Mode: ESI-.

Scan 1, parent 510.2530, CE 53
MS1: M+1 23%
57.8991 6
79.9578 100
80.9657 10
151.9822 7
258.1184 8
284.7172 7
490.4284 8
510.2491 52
Ranked ion formulas (unconfirmed): C18H46N3O7P2S- (score 0.17, explains 70%). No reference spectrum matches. Eluted at 1.1 min.

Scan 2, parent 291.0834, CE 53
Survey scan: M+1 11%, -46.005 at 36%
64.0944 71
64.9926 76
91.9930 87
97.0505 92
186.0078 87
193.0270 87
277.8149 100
Ion formula probably C10H15N2O8-. A better scan would help confirm this. Much of the strong signal is not assigned to this ion. Eluted at 4.8 min.

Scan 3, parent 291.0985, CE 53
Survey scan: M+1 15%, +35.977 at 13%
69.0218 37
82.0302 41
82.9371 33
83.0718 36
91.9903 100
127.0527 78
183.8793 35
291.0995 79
Ion formula probably C14H15N2O5-. Eluted at 4.9 min.

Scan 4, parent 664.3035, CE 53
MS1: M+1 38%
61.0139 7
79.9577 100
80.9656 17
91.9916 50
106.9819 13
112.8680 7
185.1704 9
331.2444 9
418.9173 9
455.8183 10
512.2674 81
Ranked ion formulas (unconfirmed): C37H44F2N3O4S- (score 0.29, explains 65%); C37H47FN3O3S2- (score 0.16, explains 65%). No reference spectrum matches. Eluted at 5.2 min.

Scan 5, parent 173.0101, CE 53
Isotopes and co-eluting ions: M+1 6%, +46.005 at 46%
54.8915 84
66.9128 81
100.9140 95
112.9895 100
Reads as inorganic or metal-containing ion. (p = 0.65). Eluted at 6.7 min.

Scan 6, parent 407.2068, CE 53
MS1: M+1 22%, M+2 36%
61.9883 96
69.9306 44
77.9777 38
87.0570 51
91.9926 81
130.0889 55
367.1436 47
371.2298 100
Ion formula probably C17H32ClN4O5-. Another ion of the same compound would help confirm this. Much of the strong signal is not assigned to this ion. Eluted at 8.6 min.

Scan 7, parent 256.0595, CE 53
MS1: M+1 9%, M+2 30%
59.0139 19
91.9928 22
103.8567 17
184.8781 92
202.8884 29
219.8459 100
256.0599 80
Reads as inorganic or metal-containing ion. (p = 0.80). Eluted at 8.9 min.

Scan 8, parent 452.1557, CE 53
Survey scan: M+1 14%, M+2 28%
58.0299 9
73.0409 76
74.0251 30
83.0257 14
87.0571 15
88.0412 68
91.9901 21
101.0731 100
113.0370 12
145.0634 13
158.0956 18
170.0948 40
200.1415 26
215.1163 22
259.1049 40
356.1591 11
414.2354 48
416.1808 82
Small ions: 74.0251 C2H4NO2-, 73.0409 C2H5N2O-, 58.0299 C2H4NO-. Formula: undetermined. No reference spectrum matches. Eluted at 8.9 min.

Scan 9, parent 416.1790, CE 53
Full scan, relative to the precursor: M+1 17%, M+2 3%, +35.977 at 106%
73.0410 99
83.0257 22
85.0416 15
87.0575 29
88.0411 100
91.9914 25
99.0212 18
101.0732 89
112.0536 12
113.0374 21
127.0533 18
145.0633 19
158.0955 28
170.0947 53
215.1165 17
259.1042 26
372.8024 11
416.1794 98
Small ions: 73.0410 C2H5N2O-. Formula: undetermined. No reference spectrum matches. Eluted at 8.9 min.

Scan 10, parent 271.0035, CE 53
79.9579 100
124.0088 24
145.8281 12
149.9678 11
Reads as inorganic or metal-containing ion. (p = 0.65). Eluted at 11.0 min.

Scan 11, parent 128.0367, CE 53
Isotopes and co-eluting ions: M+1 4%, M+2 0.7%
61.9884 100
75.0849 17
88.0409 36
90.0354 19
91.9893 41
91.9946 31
Small ions: 90.0354 C6H4N-, 88.0409 C3H6NO2-. Formula: undetermined. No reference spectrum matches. Eluted at 13.2 min.

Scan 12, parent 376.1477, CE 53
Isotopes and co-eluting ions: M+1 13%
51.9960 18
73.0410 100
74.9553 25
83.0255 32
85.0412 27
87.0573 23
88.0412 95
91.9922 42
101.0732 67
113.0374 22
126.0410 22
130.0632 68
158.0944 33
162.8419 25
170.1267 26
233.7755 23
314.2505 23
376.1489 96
Small ions: 85.0412 C3H5N2O-, 83.0255 C3H3N2O-, 73.0410 C2H5N2O-. Formula: undetermined. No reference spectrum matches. Eluted at 13.9 min.

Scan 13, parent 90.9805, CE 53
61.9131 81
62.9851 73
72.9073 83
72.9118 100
Reads as inorganic or metal-containing ion. (p = 0.65) The spectrum may be mixed. Eluted at 14.7 min.

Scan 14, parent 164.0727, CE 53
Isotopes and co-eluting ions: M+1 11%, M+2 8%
50.1441 43
61.5866 45
72.0089 51 C2H2NO2- (C7H8 lost)
91.9908 100
125.6881 59
Ion formula probably C9H10NO2-. (p = 0.51). Eluted at 14.8 min.

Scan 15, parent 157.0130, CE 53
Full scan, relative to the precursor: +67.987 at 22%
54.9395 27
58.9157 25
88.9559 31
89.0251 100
Reads as inorganic or metal-containing ion. (p = 0.65). Eluted at 22.0 min.

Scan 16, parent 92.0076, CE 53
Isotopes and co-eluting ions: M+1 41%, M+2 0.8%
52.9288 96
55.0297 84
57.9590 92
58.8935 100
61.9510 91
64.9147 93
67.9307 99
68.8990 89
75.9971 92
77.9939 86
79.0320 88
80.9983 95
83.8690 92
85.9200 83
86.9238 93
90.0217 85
Reads as inorganic or metal-containing ion. (p = 0.65). Eluted at 22.2 min.

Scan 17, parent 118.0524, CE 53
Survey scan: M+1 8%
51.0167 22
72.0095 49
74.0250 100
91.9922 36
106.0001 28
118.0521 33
Mass differences fit C2H6O to 72.0095. Small ions: 74.0250 C2H4NO2-, 72.0095 C2H2NO2-. Formula: undetermined. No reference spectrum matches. Eluted at 23.1 min.

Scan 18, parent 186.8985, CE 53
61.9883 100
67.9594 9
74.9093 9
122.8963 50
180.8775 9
Reads as inorganic or metal-containing ion. (p = 0.65). Eluted at 24.2 min.

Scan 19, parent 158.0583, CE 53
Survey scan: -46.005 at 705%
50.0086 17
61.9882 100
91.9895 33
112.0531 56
Ion formula probably C3H13NO4P-. Eluted at 24.5 min.

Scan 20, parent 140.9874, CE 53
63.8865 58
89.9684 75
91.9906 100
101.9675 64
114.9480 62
Reads as inorganic or metal-containing ion. (p = 0.65). Eluted at 25.4 min.

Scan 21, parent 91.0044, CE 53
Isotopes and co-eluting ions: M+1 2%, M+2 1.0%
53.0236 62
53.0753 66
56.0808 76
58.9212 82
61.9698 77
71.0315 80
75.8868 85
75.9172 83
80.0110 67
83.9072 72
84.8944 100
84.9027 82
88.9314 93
Reads as inorganic or metal-containing ion. (p = 0.65). Eluted at 25.6 min.

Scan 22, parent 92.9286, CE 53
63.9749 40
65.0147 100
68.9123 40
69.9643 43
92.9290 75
Reads as inorganic or metal-containing ion. (p = 0.65) The spectrum may be mixed. Eluted at 27.9 min.

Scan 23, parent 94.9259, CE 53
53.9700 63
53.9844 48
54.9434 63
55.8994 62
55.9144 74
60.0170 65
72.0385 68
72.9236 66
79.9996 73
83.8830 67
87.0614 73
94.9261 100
Reads as inorganic or metal-containing ion. (p = 0.65). Eluted at 28.2 min.

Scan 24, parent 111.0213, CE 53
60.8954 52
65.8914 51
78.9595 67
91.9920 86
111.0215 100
Reads as inorganic or metal-containing ion. (p = 0.65). Eluted at 28.5 min.

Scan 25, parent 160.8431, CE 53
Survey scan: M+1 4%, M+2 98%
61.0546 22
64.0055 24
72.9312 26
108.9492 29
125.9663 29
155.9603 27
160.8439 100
Reads as inorganic or metal-containing ion. (p = 0.65). Eluted at 32.8 min.

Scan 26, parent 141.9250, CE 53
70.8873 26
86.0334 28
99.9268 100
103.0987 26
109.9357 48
Reads as inorganic or metal-containing ion. (p = 0.65). Eluted at 33.0 min.

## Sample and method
Organism: Mus musculus
Acquired on: Thermo Q Exactive Orbitrap
Preparation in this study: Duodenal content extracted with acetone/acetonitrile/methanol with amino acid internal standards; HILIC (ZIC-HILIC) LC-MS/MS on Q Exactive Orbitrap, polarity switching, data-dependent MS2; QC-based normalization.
Sample metadata: treatment: vehicle (saline); material: duodenum intestinal content; time: 4 h after injection; treatment group: Vehicle; sample source: Intestinal content
Dataset: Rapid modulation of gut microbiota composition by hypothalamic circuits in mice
